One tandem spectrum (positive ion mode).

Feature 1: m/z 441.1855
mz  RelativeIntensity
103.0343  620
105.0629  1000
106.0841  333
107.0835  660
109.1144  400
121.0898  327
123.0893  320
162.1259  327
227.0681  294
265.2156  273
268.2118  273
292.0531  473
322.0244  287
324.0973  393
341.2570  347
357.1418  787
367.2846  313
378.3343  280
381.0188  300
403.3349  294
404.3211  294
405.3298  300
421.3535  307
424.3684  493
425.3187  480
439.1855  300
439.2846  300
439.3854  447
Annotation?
Fragments with one fitting formula: 106.0841 C4H12NO2+. No formula scored well. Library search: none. Retention 1623 s.

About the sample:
Sample origin: Bacteria (unidentified marine isolate)
Acquired on: micrOTOF-Q II
Study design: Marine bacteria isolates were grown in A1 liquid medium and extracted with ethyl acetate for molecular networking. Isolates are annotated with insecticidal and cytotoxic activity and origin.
This injection: insecticidal activity class: C; material: bacterial culture extract; method: C18 reverse phase, ESI positive, micrOTOF-Q II; extract: ethyl acetate; medium: A1 liquid medium
Study: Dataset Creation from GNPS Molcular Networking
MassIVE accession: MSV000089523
